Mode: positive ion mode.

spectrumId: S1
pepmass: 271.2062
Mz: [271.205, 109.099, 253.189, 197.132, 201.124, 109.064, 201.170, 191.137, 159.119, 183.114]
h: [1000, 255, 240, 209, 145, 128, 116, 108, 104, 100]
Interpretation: Best ion formula, uncertain: C19H27O+. RT = 5.7 min

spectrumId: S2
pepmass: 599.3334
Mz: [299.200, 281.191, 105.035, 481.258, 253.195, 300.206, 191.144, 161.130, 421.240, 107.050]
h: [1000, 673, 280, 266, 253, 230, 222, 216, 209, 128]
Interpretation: Best ion formula, uncertain: C33H47N2O8+. This ion alone may not settle the call. Confidence 0.86. RT = 5.8 min.
Peak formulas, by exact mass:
- 105.035 C7H5O+
- 107.050 C7H7O+
- 161.130 C7H17N2O2+
- 191.144 C13H19O+
- 253.195 C19H25+
- 281.191 C20H25O+
- 299.200 C20H27O2+

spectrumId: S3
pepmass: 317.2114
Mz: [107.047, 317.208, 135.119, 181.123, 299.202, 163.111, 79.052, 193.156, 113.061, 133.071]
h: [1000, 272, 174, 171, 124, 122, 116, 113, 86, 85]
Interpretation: Best ion formula, uncertain: C20H29O3+. Confidence 0.60. RT = 5.8 min.
Peak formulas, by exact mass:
- 79.052 C6H7+
- 107.047 C7H7O+
- 113.061 C6H9O2+
- 163.111 C11H15O+ (C9H14O2 lost)
- 181.123 C11H17O2+ (C9H12O lost)
- 193.156 C13H21O+ (C7H8O2 lost)
- 299.202 C20H27O2+ (H2O lost)
- 317.208 C20H29O3+ precursor

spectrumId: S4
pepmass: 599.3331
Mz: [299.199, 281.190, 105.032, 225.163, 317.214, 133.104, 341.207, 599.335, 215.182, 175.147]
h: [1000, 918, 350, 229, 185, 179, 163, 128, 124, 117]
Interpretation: Best ion formula, uncertain: C33H47N2O8+. This ion alone may not settle the call. Confidence 0.88. RT = 5.8 min.
Peak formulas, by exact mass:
- 105.032 C7H5O+
- 175.147 C13H19+
- 225.163 C17H21+
- 281.190 C20H25O+
- 599.335 C33H47N2O8+ precursor

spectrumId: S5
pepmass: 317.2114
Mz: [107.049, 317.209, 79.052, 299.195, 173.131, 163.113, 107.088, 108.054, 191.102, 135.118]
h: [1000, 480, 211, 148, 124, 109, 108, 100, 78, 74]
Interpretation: C20H29O3+; most likely C20H28O3 as [M+H]+. No structure assigned. Confidence 0.82. RT = 5.8 min.
Peak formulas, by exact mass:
- 79.052 C6H7+
- 107.049 C7H7O+
- 135.118 C10H15+ (C10H14O3 lost)
- 163.113 C11H15O+ (C9H14O2 lost)
- 173.131 C13H17+ (C7H12O3 lost)
- 317.209 C20H29O3+ precursor

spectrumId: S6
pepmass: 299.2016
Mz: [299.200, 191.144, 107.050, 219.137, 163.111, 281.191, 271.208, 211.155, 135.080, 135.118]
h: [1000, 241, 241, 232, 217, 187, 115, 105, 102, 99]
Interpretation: Ion formula C20H27O2+; adduct and structure open. This scan alone may not settle the call. Confidence 0.94. RT = 5.8 min.
Peak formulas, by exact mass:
- 107.050 C7H7O+ (C13H20O lost)
- 135.080 C9H11O+ (C11H16O lost)
- 135.118 C10H15+ (C10H12O2 lost)
- 163.111 C11H15O+ (C9H12O lost)
- 191.144 C13H19O+ (C7H8O lost)
- 219.137 C14H19O2+ (C6H8 lost)
- 271.208 C19H27O+ (CO lost)
- 281.191 C20H25O+ (H2O lost)
- 299.200 C20H27O2+ precursor

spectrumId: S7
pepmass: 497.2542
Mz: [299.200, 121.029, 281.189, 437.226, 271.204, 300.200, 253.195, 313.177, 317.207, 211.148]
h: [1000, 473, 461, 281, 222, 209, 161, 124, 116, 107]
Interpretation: Best ion formula, uncertain: C29H37O7+. Confidence 0.72. RT = 5.9 min.
Peak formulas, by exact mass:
- 121.029 C7H5O2+
- 211.148 C16H19+
- 253.195 C19H25+
- 271.204 C19H27O+
- 281.189 C20H25O+
- 299.200 C20H27O2+ (C9H10O5 lost)
- 313.177 C20H25O3+ (C9H12O4 lost)
- 317.207 C20H29O3+ (C9H8O4 lost)
- 437.226 C27H33O5+ (C2H4O2 lost)

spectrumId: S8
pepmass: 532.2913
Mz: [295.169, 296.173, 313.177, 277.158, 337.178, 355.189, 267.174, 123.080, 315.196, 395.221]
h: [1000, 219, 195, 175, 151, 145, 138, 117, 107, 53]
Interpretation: C29H42NO8+; most likely C29H38O8 as [M+NH4]+. No structure assigned. This scan alone may not settle the call. Confidence 0.87. RT = 6.0 min.
Peak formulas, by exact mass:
- 123.080 C8H11O+
- 267.174 C19H23O+
- 277.158 C20H21O+
- 295.169 C20H23O2+
- 313.177 C20H25O3+
- 315.196 C20H27O3+
- 337.178 C22H25O3+ (C7H17NO5 lost)
- 355.189 C22H27O4+ (C7H15NO4 lost)
- 395.221 C25H31O4+ (C4H11NO4 lost)

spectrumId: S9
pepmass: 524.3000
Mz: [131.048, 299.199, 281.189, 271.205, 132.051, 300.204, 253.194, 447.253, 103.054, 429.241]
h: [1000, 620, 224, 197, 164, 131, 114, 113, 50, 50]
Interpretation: [M+NH4]+ of C31H38O6; a weak lead is C=C1CCC2C(C=C(C)C(=O)C3(OC(C)=O)CC(C)C(OC(=O)C=Cc4ccccc4)C3C1O)C2(C)C or something close to it. Confidence 0.50. RT = 6.0 min.
Peak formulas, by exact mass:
- 103.054 C8H7+
- 131.048 C9H7O+
- 253.194 C19H25+
- 271.205 C19H27O+
- 281.189 C20H25O+
- 299.199 C20H27O2+
- 429.241 C29H33O3+ (C2H9NO3 lost)
- 447.253 C29H35O4+ (C2H7NO2 lost)

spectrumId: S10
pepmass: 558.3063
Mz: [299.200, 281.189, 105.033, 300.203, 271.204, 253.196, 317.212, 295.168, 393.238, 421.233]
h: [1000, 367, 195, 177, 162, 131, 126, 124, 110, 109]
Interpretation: C31H44NO8+; most likely C31H40O8 as [M+NH4]+. No structure assigned. Confidence 0.89. RT = 6.1 min.
Peak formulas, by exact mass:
- 105.033 C7H5O+
- 253.196 C19H25+
- 271.204 C19H27O+
- 281.189 C20H25O+
- 295.168 C20H23O2+
- 299.200 C20H27O2+
- 317.212 C20H29O3+
- 393.238 C26H33O3+ (C5H11NO5 lost)
- 421.233 C27H33O4+ (C4H11NO4 lost)

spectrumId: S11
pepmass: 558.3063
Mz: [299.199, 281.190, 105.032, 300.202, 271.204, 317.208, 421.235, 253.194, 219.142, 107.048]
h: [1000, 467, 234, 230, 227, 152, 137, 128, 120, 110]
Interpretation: C31H44NO8+; most likely C31H40O8 as [M+NH4]+. No structure assigned. Confidence 0.90. RT = 6.1 min.
Peak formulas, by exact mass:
- 105.032 C7H5O+
- 107.048 C7H7O+
- 253.194 C19H25+
- 271.204 C19H27O+
- 281.190 C20H25O+
- 299.199 C20H27O2+
- 317.208 C20H29O3+
- 421.235 C27H33O4+ (C4H11NO4 lost)

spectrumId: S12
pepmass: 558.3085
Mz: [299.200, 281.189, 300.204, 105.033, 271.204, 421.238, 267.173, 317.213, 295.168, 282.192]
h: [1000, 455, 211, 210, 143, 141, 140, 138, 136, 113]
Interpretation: C31H44NO8+; most likely C31H40O8 as [M+NH4]+. No structure assigned. Confidence 0.89. RT = 6.1 min.
Peak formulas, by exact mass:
- 105.033 C7H5O+
- 267.173 C19H23O+
- 271.204 C19H27O+
- 281.189 C20H25O+
- 295.168 C20H23O2+
- 299.200 C20H27O2+
- 317.213 C20H29O3+
- 421.238 C27H33O4+ (C4H11NO4 lost)

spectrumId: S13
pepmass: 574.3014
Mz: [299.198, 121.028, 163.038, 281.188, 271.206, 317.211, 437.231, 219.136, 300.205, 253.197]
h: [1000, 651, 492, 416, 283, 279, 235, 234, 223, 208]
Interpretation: Best ion formula, uncertain: C31H44NO9+. This scan alone may not settle the call. Confidence 0.51. RT = 6.3 min.
Peak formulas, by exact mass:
- 121.028 C7H5O2+
- 163.038 C9H7O3+
- 219.136 C14H19O2+
- 253.197 C19H25+
- 271.206 C19H27O+
- 281.188 C20H25O+
- 299.198 C20H27O2+
- 317.211 C20H29O3+
- 437.231 C27H33O5+ (C4H11NO4 lost)

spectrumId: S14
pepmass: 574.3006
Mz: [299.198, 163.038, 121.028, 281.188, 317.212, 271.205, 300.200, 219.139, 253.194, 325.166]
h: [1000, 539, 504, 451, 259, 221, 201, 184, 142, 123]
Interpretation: C31H44NO9+; most likely C31H40O9 as [M+NH4]+. No structure assigned. This scan alone may not settle the call. Confidence 0.81. RT = 6.4 min.
Peak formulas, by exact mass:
- 121.028 C7H5O2+
- 163.038 C9H7O3+
- 219.139 C14H19O2+
- 253.194 C19H25+
- 271.205 C19H27O+
- 281.188 C20H25O+
- 299.198 C20H27O2+
- 317.212 C20H29O3+
- 325.166 C17H25O6+

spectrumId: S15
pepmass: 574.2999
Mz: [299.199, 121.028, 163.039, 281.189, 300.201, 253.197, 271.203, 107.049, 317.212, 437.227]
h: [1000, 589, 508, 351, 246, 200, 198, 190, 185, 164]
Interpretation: C31H44NO9+; most likely C31H40O9 as [M+NH4]+. No structure assigned. This scan alone may not settle the call. Confidence 0.71. RT = 6.4 min.
Peak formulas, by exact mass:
- 107.049 C7H7O+
- 121.028 C7H5O2+
- 163.039 C9H7O3+
- 253.197 C19H25+
- 271.203 C19H27O+
- 281.189 C20H25O+
- 299.199 C20H27O2+
- 317.212 C20H29O3+
- 437.227 C27H33O5+ (C4H11NO4 lost)

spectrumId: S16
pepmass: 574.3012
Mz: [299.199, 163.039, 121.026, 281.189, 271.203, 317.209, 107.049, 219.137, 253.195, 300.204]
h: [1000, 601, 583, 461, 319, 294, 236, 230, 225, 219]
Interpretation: Best ion formula, uncertain: C31H44NO9+. This scan alone may not settle the call. Confidence 0.66. RT = 6.4 min.
Peak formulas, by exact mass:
- 107.049 C7H7O+
- 121.026 C7H5O2+
- 163.039 C9H7O3+
- 219.137 C14H19O2+
- 253.195 C19H25+
- 271.203 C19H27O+
- 281.189 C20H25O+
- 299.199 C20H27O2+
- 317.209 C20H29O3+

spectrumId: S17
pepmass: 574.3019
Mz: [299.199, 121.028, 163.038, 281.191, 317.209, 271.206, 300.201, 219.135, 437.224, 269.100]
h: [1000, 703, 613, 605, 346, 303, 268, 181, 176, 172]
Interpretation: C31H44NO9+; most likely C31H40O9 as [M+NH4]+. No structure assigned. This scan alone may not settle the call. Confidence 0.73. RT = 6.4 min.
Peak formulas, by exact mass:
- 121.028 C7H5O2+
- 163.038 C9H7O3+
- 219.135 C14H19O2+
- 269.100 C13H17O6+
- 271.206 C19H27O+
- 281.191 C20H25O+
- 299.199 C20H27O2+
- 317.209 C20H29O3+

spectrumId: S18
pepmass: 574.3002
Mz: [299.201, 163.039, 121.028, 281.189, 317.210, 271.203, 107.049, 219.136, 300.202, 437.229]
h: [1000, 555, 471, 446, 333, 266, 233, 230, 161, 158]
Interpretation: C31H44NO9+; most likely C31H40O9 as [M+NH4]+. No structure assigned. This scan alone may not settle the call. Confidence 0.78. RT = 6.4 min.
Peak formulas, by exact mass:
- 107.049 C7H7O+
- 121.028 C7H5O2+
- 163.039 C9H7O3+
- 219.136 C14H19O2+
- 271.203 C19H27O+
- 281.189 C20H25O+
- 299.201 C20H27O2+
- 317.210 C20H29O3+
- 437.229 C27H33O5+ (C4H11NO4 lost)

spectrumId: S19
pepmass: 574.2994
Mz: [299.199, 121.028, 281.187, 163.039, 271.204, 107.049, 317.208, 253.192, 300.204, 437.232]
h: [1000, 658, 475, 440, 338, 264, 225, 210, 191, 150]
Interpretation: C31H44NO9+; most likely C31H40O9 as [M+NH4]+. No structure assigned. This scan alone may not settle the call. Confidence 0.81. RT = 6.4 min.
Peak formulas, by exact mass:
- 107.049 C7H7O+
- 121.028 C7H5O2+
- 163.039 C9H7O3+
- 253.192 C19H25+
- 271.204 C19H27O+
- 281.187 C20H25O+
- 299.199 C20H27O2+
- 317.208 C20H29O3+
- 437.232 C27H33O5+ (C4H11NO4 lost)

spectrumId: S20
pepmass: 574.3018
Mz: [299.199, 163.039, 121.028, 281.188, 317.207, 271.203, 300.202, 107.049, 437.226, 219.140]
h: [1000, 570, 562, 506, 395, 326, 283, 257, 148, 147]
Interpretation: C31H44NO9+; most likely C31H40O9 as [M+NH4]+. No structure assigned. This scan alone may not settle the call. Confidence 0.76. RT = 6.5 min.
Peak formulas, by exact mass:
- 107.049 C7H7O+
- 121.028 C7H5O2+
- 163.039 C9H7O3+
- 219.140 C14H19O2+
- 271.203 C19H27O+
- 281.188 C20H25O+
- 299.199 C20H27O2+
- 317.207 C20H29O3+

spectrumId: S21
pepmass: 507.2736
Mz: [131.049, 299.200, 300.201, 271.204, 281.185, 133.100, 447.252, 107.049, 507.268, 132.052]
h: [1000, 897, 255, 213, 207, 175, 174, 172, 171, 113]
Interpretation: C31H39O6+; most likely C31H38O6 as [M+H]+. No structure assigned. Confidence 0.81. RT = 6.5 min.
Peak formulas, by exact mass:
- 107.049 C7H7O+
- 131.049 C9H7O+
- 133.100 C10H13+
- 271.204 C19H27O+
- 299.200 C20H27O2+
- 447.252 C29H35O4+ (C2H4O2 lost)
- 507.268 C31H39O6+ precursor

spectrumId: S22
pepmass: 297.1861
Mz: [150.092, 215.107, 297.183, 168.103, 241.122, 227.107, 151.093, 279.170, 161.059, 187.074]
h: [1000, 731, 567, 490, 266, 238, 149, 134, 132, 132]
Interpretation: Ion formula C20H25O2+; adduct and structure open. RT = 6.5 min

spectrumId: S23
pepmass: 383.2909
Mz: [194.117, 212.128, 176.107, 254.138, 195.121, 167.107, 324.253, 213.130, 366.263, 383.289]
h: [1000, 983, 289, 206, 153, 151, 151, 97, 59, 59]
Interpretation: Best ion formula, uncertain: C21H39N2O4+. Confidence 0.78. RT = 6.6 min.
Peak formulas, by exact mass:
- 167.107 C10H15O2+
- 176.107 C11H14NO+
- 194.117 C11H16NO2+ (C10H23NO2 lost)
- 212.128 C11H18NO3+ (C10H21NO lost)
- 254.138 C13H20NO4+ (C8H19N lost)
- 324.253 C19H34NO3+ (C2H5NO lost)
- 366.263 C21H36NO4+ (NH3 lost)
- 383.289 C21H39N2O4+ precursor

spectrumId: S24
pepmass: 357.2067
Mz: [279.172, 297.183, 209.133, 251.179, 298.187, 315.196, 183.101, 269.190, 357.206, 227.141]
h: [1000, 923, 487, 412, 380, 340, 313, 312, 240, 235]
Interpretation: C22H29O4+; most likely C22H28O4 as [M+H]+. No structure assigned. Confidence 0.83. RT = 6.6 min.
Peak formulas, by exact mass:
- 183.101 C10H15O3+ (C12H14O lost)
- 209.133 C16H17+ (C6H12O4 lost)
- 227.141 C16H19O+ (C6H10O3 lost)
- 251.179 C19H23+ (C3H6O4 lost)
- 269.190 C19H25O+ (C3H4O3 lost)
- 279.172 C20H23O+ (C2H6O3 lost)
- 297.183 C20H25O2+ (C2H4O2 lost)
- 315.196 C20H27O3+ (C2H2O lost)
- 357.206 C22H29O4+ precursor

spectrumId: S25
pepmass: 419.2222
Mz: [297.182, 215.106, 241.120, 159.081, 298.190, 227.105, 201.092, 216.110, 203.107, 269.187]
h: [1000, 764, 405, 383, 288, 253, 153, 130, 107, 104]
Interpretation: C27H31O4+; most likely C27H30O4 as [M+H]+. No structure assigned. Confidence 0.80. RT = 6.6 min.
Peak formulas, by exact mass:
- 159.081 C11H11O+
- 201.092 C13H13O2+
- 203.107 C13H15O2+
- 215.106 C14H15O2+
- 227.105 C15H15O2+ (C12H16O2 lost)
- 241.120 C16H17O2+ (C11H14O2 lost)
- 269.187 C19H25O+ (C8H6O3 lost)
- 297.182 C20H25O2+ (C7H6O2 lost)

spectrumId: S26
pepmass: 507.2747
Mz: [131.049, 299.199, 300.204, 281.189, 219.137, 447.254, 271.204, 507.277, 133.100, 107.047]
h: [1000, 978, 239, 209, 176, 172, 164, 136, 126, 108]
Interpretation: C31H39O6+; most likely C31H38O6 as [M+H]+. No structure assigned. Confidence 0.83. RT = 6.7 min.
Peak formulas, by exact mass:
- 107.047 C7H7O+
- 131.049 C9H7O+
- 133.100 C10H13+
- 219.137 C14H19O2+
- 271.204 C19H27O+
- 281.189 C20H25O+
- 299.199 C20H27O2+
- 447.254 C29H35O4+ (C2H4O2 lost)
- 507.277 C31H39O6+ precursor

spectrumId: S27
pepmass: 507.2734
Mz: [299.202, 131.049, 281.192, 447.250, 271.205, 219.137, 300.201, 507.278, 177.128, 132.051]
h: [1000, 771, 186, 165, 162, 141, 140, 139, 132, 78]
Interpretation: C31H39O6+; most likely C31H38O6 as [M+H]+. No structure assigned. Confidence 0.81. RT = 6.7 min.
Peak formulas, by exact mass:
- 131.049 C9H7O+
- 177.128 C12H17O+
- 219.137 C14H19O2+
- 271.205 C19H27O+
- 299.202 C20H27O2+
- 447.250 C29H35O4+ (C2H4O2 lost)
- 507.278 C31H39O6+ precursor

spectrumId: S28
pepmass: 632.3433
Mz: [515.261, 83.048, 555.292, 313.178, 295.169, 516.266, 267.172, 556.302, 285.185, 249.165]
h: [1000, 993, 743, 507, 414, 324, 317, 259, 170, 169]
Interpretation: [M+NH4]+ of C34H46O10; a weak lead is CC=C(C)C(=O)OC1C(C)C(=O)C23CC(C)C(OC(C)=O)C2(C=C(C)C(OC(C)=O)C(OC(=O)C(C)=CC)C2C1C2(C)C)O3 or something close to it. Class: Prenol lipids. Confidence 0.50. RT = 6.8 min.
Peak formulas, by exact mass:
- 83.048 C5H7O+
- 249.165 C19H21+
- 267.172 C19H23O+
- 285.185 C19H25O2+
- 295.169 C20H23O2+
- 313.178 C20H25O3+
- 515.261 C29H39O8+ (C5H11NO2 lost)
- 555.292 C32H43O8+ (C2H7NO2 lost)

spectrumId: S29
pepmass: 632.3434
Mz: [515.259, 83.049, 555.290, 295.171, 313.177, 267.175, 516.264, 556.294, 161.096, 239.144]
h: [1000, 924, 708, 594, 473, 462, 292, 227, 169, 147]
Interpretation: [M+NH4]+ of C34H46O10; a weak lead is CC=C(C)C(=O)OC1C(C)C(=O)C23CC(C)C(OC(C)=O)C2(C=C(C)C(OC(C)=O)C(OC(=O)C(C)=CC)C2C1C2(C)C)O3 or something close to it. Confidence 0.50. RT = 7.0 min.
Peak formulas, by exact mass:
- 83.049 C5H7O+
- 161.096 C11H13O+
- 239.144 C17H19O+
- 267.175 C19H23O+
- 295.171 C20H23O2+
- 313.177 C20H25O3+
- 515.259 C29H39O8+ (C5H11NO2 lost)
- 555.290 C32H43O8+ (C2H7NO2 lost)

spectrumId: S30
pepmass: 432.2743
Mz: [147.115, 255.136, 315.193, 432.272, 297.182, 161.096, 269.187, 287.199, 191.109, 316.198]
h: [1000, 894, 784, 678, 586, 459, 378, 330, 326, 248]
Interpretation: Best ion formula, uncertain: C25H38NO5+. Confidence 0.82. RT = 7.0 min.
Peak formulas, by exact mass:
- 147.115 C11H15+
- 161.096 C11H13O+
- 255.136 C17H19O2+ (C8H19NO3 lost)
- 269.187 C19H25O+ (C6H13NO4 lost)
- 287.199 C19H27O2+ (C6H11NO3 lost)
- 297.182 C20H25O2+ (C5H13NO3 lost)
- 315.193 C20H27O3+ (C5H11NO2 lost)
- 432.272 C25H38NO5+ precursor

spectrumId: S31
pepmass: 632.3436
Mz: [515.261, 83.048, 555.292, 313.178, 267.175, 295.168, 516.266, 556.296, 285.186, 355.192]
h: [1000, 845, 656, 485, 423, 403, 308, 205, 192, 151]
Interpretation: [M+NH4]+ of C34H46O10; a weak lead is CC=C(C)C(=O)OC1C(C)C(=O)C23CC(C)C(OC(C)=O)C2(C=C(C)C(OC(C)=O)C(OC(=O)C(C)=CC)C2C1C2(C)C)O3 or something close to it. Confidence 0.51. RT = 7.0 min.
Peak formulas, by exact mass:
- 83.048 C5H7O+
- 267.175 C19H23O+
- 285.186 C19H25O2+
- 295.168 C20H23O2+
- 313.178 C20H25O3+
- 515.261 C29H39O8+ (C5H11NO2 lost)
- 555.292 C32H43O8+ (C2H7NO2 lost)

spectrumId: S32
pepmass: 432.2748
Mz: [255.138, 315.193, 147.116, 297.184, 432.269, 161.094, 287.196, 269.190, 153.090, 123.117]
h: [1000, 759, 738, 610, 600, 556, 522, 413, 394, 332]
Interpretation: Best ion formula, uncertain: C25H38NO5+. Confidence 0.82. RT = 7.1 min.
Peak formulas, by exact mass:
- 123.117 C9H15+
- 147.116 C11H15+
- 153.090 C9H13O2+
- 161.094 C11H13O+
- 255.138 C17H19O2+ (C8H19NO3 lost)
- 269.190 C19H25O+ (C6H13NO4 lost)
- 297.184 C20H25O2+ (C5H13NO3 lost)
- 315.193 C20H27O3+ (C5H11NO2 lost)
- 432.269 C25H38NO5+ precursor

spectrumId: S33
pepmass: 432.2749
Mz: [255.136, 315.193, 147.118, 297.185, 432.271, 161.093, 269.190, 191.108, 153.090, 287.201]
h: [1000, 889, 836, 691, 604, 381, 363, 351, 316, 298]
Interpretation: Best ion formula, uncertain: C25H38NO5+. Confidence 0.82. RT = 7.1 min.
Peak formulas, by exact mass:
- 147.118 C11H15+
- 153.090 C9H13O2+
- 191.108 C12H15O2+
- 255.136 C17H19O2+ (C8H19NO3 lost)
- 269.190 C19H25O+ (C6H13NO4 lost)
- 287.201 C19H27O2+ (C6H11NO3 lost)
- 297.185 C20H25O2+ (C5H13NO3 lost)
- 315.193 C20H27O3+ (C5H11NO2 lost)
- 432.271 C25H38NO5+ precursor

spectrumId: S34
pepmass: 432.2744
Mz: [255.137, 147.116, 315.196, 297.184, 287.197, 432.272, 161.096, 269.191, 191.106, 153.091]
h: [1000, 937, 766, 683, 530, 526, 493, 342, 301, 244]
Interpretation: Best ion formula, uncertain: C25H38NO5+. Confidence 0.82. RT = 7.1 min.
Peak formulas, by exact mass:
- 147.116 C11H15+
- 153.091 C9H13O2+
- 161.096 C11H13O+
- 191.106 C12H15O2+
- 255.137 C17H19O2+ (C8H19NO3 lost)
- 269.191 C19H25O+ (C6H13NO4 lost)
- 287.197 C19H27O2+ (C6H11NO3 lost)
- 297.184 C20H25O2+ (C5H13NO3 lost)
- 315.196 C20H27O3+ (C5H11NO2 lost)
- 432.272 C25H38NO5+ precursor

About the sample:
Organism: Euphorbia weberbaueri
Mass spectrometer: Maxis II q-TOF
Preparation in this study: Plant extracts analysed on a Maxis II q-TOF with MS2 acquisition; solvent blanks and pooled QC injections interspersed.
Dataset: Various plant parts
